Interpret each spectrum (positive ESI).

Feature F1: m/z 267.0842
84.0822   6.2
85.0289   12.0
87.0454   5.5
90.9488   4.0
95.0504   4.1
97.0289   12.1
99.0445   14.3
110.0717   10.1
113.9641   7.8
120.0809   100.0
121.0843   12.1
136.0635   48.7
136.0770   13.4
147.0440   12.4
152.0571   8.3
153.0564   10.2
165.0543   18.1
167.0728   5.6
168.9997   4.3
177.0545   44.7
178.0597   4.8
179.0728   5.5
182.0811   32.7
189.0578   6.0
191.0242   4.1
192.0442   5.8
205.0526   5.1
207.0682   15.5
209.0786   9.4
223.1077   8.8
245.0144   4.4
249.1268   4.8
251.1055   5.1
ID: Low-mass fragments fit 120.0809 C8H10N+, 99.0445 C5H7O2+, 97.0289 C5H5O2+, 85.0289 C4H5O2+. Possible markers: 120.0809 (phenylalanine immonium). It comes off at 0.5 min.

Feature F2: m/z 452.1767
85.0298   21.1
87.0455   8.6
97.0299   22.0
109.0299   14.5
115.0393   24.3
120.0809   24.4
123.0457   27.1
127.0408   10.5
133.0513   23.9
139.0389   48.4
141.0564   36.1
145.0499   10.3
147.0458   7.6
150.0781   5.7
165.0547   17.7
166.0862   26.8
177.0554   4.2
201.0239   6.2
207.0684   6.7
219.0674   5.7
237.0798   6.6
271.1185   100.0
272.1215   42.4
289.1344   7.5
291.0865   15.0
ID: Ion formula probably C18H30NO12+. (p = 0.87). It comes off at 0.6 min.
Fragment ions: 115.0393 C5H7O3+; 139.0389 C7H7O3+; 145.0499 C6H9O4+; 165.0547 C9H9O3+; 166.0862 C9H12NO2+; 177.0554 C10H9O3+; 201.0239 C4H9O9+; 271.1185 C13H19O6+; 291.0865 C15H15O6+

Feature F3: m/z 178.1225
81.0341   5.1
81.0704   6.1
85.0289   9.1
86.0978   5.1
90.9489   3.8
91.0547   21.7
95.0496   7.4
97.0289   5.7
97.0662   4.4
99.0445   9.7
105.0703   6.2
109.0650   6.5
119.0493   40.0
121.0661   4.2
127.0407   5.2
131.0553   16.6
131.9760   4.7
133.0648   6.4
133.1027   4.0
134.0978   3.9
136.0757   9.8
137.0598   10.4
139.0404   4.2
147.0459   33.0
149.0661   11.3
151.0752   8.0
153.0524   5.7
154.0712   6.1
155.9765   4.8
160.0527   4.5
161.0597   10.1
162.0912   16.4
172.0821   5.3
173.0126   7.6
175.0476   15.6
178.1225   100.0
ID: C11H16NO+; most likely C11H15NO as [M+H]+. No structure assigned. It comes off at 0.5 min.

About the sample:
Source: Homo sapiens
Instrument: Q Exactive
Material: skin swab
Project: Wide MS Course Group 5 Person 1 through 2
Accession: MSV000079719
